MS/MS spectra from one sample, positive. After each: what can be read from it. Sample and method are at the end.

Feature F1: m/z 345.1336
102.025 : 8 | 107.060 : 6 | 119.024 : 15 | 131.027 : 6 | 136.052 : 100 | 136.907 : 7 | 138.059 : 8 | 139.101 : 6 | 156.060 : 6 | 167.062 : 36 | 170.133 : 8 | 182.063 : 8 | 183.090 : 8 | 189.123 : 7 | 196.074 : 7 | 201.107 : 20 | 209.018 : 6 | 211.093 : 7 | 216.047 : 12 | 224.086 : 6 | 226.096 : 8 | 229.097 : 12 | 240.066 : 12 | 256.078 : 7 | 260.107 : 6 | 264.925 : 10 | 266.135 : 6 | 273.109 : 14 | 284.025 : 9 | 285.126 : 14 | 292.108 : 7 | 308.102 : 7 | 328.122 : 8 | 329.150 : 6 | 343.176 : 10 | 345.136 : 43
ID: Best ion formula, uncertain: C19H21O6+. A better scan would help confirm this. Much of the strong signal is not assigned to this ion. Eluted at 1.0 min.

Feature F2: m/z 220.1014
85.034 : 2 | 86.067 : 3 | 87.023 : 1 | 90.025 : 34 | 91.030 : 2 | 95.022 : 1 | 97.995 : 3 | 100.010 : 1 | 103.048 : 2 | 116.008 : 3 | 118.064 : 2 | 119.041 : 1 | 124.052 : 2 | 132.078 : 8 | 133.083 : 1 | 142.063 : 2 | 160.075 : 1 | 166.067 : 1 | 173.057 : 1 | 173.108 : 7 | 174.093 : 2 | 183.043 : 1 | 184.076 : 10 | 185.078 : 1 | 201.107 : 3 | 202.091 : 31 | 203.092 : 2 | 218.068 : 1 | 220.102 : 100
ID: Mass differences fit H2O to 202.091. Eluted at 0.6 min.

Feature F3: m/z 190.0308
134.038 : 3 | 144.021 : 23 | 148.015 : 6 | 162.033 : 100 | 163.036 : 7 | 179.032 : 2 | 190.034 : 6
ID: Reads as calcium adduct ion (CaC6H13NOCl+). Eluted at 0.7 min.

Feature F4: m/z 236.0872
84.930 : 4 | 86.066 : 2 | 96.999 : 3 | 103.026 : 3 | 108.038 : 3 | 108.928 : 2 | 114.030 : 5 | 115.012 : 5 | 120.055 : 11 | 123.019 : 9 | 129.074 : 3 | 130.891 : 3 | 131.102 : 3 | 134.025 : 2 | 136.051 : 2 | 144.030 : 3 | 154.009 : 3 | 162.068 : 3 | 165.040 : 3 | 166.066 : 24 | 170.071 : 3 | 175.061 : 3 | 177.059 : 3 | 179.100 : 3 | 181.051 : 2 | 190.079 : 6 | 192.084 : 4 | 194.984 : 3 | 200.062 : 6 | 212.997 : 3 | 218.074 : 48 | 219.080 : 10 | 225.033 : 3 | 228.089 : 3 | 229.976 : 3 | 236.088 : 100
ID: Fragments with one fitting formula: 144.030 C5H6NO4+. Eluted at 1.1 min.

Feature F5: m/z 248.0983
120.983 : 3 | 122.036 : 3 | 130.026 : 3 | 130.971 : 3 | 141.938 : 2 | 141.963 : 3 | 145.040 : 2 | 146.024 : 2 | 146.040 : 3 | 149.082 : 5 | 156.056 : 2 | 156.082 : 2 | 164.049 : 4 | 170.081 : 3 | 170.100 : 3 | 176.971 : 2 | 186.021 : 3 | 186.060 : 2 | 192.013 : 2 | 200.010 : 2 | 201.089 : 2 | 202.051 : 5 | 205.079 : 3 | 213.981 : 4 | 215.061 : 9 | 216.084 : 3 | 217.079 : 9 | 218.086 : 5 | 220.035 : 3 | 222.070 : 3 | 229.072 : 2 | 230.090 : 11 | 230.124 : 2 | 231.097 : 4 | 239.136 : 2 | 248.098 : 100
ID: Mass differences fit CH2O to 218.086. Fragments with one fitting formula: 156.056 C9H6N3+. Eluted at 1.1 min.

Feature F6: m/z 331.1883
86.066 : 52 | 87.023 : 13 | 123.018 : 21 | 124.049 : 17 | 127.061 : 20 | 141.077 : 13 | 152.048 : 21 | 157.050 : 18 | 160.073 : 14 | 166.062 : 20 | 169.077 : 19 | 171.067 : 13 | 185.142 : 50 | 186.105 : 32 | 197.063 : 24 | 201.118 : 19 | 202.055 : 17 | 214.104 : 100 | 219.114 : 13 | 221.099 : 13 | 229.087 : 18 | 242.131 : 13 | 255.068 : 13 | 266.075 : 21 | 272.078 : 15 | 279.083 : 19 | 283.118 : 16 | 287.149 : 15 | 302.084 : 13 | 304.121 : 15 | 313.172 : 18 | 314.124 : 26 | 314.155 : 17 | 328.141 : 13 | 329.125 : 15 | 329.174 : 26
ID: Fragments with one fitting formula: 141.077 C5H9N4O+, 123.018 C5H3N2O2+. Eluted at 0.9 min.

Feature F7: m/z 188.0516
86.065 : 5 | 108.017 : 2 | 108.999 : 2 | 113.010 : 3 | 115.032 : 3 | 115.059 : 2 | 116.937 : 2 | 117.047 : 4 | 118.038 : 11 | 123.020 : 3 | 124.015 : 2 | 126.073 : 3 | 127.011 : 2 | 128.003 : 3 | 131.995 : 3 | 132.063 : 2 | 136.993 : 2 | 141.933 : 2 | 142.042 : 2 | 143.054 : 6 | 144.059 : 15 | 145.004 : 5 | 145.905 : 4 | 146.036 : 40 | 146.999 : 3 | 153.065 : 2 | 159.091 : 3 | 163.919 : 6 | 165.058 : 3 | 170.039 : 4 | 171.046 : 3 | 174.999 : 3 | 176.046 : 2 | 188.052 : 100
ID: Reads as calcium adduct ion (CaC10H12O+). A better scan would help confirm this. Eluted at 0.9 min.

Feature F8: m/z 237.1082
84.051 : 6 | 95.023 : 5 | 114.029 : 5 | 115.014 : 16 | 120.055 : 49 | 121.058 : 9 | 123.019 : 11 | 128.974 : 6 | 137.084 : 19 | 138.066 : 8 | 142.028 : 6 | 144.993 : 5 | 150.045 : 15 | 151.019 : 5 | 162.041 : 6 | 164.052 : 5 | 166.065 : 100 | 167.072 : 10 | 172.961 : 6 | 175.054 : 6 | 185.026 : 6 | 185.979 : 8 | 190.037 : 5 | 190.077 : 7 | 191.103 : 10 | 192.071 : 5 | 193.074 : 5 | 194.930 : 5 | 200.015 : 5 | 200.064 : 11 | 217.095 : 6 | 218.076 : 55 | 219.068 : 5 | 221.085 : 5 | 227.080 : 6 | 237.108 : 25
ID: Fragments with one fitting formula: 138.066 C6H8N3O+, 120.055 C6H6N3+. Eluted at 1.0 min.

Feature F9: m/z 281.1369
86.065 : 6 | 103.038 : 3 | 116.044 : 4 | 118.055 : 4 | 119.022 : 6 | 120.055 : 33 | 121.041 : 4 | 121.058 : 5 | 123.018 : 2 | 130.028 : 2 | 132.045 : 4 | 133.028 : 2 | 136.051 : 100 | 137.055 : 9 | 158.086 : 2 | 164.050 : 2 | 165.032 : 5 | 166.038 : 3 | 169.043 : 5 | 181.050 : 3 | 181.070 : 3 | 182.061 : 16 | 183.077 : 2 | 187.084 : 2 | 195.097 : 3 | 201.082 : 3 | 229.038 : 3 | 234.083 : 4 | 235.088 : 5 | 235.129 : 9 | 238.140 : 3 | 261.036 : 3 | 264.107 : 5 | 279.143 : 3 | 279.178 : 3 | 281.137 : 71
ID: Candidate ion formulas, none certain: C11H17N6O3+, score 0.10. Fragments with one fitting formula: 120.055 C6H6N3+. Eluted at 0.7 min.

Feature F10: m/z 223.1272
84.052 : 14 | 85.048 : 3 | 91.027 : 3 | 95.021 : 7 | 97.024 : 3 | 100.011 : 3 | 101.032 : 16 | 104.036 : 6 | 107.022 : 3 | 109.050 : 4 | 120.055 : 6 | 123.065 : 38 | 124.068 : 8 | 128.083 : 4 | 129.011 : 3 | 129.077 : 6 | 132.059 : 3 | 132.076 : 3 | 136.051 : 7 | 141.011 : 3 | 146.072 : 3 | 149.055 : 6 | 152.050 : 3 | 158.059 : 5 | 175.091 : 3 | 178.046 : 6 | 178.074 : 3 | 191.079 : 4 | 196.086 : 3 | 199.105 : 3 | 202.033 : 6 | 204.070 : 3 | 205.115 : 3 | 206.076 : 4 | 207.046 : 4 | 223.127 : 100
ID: Not annotated. Eluted at 0.6 min.

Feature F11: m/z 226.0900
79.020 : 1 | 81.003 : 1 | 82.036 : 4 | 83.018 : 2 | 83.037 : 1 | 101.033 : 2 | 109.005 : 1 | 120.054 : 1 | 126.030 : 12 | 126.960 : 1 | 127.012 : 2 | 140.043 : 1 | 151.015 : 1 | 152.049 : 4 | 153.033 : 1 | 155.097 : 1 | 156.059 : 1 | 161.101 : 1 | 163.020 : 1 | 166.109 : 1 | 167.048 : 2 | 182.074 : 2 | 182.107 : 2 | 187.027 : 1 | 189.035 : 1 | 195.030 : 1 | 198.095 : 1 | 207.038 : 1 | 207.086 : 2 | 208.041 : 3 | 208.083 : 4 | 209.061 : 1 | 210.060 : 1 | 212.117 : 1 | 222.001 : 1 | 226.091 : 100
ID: Mass differences fit NH3 to 209.061, CO to 198.095. Eluted at 0.8 min.

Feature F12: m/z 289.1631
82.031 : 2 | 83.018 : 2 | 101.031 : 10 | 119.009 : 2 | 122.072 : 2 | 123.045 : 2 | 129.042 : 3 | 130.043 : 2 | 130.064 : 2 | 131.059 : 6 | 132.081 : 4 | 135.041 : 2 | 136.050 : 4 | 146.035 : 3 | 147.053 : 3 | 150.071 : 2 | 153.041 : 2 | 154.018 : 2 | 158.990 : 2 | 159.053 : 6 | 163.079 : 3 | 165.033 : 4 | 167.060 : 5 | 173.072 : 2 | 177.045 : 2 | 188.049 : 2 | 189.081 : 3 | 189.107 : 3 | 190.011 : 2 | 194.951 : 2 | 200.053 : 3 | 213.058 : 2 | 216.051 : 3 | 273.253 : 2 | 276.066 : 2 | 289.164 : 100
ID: Fragments with one fitting formula: 132.081 C9H10N+. Eluted at 0.9 min.

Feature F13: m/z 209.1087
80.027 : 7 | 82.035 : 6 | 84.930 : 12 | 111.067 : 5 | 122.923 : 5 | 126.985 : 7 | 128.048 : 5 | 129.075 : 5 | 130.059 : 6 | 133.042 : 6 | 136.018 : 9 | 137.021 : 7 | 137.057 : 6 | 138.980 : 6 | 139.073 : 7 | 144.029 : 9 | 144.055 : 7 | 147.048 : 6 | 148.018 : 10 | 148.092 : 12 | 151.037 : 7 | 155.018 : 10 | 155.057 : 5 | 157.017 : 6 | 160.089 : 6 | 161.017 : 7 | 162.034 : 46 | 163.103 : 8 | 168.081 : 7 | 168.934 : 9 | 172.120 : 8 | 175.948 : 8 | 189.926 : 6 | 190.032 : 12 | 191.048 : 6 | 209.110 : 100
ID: Mass differences fit CH2O2 to 163.103. Eluted at 0.8 min.

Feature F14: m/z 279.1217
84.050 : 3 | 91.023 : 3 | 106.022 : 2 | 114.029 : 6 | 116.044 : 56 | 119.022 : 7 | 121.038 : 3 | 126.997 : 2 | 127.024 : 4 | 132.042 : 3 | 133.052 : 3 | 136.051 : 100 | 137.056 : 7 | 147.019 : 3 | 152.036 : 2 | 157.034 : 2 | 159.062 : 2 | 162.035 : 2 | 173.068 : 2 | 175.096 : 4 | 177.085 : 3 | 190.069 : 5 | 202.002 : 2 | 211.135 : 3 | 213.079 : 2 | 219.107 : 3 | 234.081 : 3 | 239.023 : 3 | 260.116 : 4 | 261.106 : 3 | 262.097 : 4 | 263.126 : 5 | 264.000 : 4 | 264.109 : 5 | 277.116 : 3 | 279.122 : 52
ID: Not annotated. Eluted at 0.7 min.

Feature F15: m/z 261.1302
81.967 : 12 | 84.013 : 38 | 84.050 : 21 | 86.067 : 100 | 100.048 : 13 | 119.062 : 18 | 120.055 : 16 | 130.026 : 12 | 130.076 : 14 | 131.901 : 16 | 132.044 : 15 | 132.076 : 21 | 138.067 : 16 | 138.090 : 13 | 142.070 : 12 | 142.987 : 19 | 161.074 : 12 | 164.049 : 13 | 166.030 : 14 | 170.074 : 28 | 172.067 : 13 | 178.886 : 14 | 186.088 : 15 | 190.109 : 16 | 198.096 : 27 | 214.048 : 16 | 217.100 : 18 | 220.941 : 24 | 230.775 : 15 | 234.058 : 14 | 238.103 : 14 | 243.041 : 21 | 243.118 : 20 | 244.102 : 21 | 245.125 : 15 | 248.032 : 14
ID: Mass differences fit NH3 to 244.102, H2O to 243.118. Fragments with one fitting formula: 120.055 C6H6N3+. Eluted at 1.0 min.

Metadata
Source: Homo sapiens
Instrument: maXis
Study design: Evaluation of a fecal sampling kit by LC-MS, comparing swab storage solutions of 95% versus 100% ethanol. Kit components (swabs, solutions) and solvents were run as blanks alongside human fecal swab samples.
Material: feces on swab
Treatment: storage in 95% ethanol
Data set: 20200205 FecalKit LCMS Evaluation
Tags: fecal, swabs
